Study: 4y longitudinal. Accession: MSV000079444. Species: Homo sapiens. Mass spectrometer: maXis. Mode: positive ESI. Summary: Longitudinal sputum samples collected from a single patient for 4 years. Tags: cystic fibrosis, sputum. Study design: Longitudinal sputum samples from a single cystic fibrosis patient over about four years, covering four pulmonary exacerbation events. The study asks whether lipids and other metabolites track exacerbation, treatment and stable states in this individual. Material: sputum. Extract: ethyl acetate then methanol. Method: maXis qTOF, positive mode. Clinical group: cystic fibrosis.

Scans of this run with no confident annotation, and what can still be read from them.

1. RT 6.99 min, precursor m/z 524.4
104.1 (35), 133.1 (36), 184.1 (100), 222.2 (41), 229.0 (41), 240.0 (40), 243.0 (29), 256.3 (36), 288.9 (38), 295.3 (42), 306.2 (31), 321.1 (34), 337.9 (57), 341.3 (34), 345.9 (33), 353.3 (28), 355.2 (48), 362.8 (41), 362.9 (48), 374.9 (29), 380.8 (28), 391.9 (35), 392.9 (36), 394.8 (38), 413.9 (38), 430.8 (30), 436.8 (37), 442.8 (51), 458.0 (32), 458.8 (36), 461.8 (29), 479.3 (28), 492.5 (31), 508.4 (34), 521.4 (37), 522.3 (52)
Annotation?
Ion formula C26H55NO7P+; adduct and structure open. A better scan would help confirm this.

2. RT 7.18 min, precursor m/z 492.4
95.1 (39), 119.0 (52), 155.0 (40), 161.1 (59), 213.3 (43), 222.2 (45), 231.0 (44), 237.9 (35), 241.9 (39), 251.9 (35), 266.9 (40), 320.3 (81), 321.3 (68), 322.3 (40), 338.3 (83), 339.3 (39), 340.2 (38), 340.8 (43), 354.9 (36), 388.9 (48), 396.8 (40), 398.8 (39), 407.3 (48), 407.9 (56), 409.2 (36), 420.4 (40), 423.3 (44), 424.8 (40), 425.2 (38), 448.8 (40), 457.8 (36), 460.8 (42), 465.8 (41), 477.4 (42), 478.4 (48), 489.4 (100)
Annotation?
Tentative composition C25H51NO6P+. A better scan would help confirm this.

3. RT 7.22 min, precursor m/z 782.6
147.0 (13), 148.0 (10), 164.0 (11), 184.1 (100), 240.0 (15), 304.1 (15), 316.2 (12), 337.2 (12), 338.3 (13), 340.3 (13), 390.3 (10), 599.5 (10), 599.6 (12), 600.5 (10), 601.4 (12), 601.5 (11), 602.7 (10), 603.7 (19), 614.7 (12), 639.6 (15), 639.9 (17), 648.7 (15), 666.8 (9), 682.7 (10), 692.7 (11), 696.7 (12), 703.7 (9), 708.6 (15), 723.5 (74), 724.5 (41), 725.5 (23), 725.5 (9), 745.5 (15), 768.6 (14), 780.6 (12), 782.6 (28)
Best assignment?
Tentative composition C44H81NO8P+.

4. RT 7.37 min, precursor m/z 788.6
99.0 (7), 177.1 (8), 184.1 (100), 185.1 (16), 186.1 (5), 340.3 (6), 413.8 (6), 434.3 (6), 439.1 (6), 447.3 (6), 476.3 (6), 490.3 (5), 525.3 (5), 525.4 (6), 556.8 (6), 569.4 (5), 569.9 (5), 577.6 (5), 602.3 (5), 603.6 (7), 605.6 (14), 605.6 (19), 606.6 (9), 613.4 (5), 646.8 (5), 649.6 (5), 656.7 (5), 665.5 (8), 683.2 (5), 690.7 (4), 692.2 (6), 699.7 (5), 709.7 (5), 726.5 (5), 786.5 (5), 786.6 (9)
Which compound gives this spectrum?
Probably PC 36:1, C44H86NO8P, as [M+H]+.

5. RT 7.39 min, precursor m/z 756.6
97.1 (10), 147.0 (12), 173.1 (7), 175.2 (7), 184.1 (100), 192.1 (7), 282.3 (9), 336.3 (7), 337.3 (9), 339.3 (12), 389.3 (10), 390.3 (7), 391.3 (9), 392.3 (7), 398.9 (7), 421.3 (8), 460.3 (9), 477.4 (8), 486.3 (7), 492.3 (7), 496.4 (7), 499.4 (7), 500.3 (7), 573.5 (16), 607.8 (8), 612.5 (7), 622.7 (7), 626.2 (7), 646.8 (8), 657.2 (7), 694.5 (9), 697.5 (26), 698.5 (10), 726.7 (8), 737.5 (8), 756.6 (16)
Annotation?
Tentatively the lipid PC 34:3 (C42H78NO8P, [M+H]+).

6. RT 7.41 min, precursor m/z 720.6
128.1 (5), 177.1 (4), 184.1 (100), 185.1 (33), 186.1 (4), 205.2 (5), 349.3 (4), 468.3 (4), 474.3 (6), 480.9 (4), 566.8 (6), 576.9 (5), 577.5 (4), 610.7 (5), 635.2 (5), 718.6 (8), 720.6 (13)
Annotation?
Tentative composition C40H83NO7P+.

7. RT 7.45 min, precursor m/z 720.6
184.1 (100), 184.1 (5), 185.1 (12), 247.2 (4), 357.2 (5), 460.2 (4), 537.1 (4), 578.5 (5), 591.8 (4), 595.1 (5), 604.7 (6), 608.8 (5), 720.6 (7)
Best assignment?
Tentative composition C40H83NO7P+. A better scan would help confirm this.

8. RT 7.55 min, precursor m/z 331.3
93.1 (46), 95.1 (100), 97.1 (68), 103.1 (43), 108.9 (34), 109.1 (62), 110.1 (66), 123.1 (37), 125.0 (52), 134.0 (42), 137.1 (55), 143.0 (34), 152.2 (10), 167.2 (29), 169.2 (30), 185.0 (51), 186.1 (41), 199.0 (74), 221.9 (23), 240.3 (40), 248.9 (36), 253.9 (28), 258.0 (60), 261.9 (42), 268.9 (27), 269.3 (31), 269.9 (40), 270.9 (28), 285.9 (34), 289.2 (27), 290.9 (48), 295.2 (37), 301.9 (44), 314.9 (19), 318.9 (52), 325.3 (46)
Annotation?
Tentative composition C19H39O4+. A better scan would help confirm this.

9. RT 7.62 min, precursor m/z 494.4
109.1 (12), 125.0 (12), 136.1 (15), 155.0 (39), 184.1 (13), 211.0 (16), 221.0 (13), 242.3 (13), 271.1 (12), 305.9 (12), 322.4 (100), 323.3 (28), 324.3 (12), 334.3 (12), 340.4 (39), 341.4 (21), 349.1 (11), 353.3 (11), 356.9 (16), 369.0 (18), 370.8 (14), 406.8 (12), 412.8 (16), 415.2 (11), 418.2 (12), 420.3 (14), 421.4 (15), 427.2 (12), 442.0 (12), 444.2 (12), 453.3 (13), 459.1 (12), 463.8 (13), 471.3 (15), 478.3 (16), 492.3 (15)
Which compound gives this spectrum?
Tentative composition C25H53NO6P+. A better scan would help confirm this.

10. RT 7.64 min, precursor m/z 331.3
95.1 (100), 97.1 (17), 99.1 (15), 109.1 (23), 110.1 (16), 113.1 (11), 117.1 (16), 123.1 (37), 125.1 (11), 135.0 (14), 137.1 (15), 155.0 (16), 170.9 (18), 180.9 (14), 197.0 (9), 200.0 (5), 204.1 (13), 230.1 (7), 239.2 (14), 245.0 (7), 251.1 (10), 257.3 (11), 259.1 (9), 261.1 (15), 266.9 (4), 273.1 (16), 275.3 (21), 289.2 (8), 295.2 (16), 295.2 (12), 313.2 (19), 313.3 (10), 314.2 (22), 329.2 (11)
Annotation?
Tentative composition C19H39O4+. A better scan would help confirm this.

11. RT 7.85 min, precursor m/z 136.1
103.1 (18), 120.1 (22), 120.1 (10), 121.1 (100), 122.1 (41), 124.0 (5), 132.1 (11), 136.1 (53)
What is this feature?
Ion formula C9H14N+; adduct and structure open. A better scan would help confirm this.

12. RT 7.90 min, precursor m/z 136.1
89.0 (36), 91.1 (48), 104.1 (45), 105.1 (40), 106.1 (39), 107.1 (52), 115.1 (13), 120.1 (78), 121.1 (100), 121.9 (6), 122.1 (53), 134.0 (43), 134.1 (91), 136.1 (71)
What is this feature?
Tentative composition C9H14N+.

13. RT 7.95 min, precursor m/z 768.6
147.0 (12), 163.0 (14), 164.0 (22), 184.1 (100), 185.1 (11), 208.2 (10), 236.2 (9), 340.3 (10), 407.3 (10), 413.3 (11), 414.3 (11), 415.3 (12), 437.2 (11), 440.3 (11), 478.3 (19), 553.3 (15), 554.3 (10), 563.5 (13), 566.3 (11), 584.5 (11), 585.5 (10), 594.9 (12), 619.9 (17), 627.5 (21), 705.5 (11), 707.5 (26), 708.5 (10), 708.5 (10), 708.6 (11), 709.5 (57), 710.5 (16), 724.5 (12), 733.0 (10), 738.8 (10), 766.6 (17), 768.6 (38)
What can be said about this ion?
Tentative composition C44H83NO7P+. A better scan would help confirm this.

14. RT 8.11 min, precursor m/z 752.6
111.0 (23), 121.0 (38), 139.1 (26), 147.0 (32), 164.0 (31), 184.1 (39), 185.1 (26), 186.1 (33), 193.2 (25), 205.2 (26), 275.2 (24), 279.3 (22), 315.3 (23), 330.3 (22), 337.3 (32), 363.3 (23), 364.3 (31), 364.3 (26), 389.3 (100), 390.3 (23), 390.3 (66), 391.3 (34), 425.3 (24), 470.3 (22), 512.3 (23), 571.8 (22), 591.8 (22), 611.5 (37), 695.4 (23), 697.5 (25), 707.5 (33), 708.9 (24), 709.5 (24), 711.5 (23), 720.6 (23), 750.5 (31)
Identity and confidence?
Tentative composition C43H79NO7P+.

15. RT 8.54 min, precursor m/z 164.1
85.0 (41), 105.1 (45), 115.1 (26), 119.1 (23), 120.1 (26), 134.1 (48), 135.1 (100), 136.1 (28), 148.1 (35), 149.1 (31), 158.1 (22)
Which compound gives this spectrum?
Tentative composition C11H18N+.

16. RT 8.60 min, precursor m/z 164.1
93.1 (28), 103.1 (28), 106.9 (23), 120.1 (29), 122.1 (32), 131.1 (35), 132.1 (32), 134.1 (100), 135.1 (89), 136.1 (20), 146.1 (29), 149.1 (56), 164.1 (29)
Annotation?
Ion formula C11H18N+; adduct and structure open. A better scan would help confirm this.
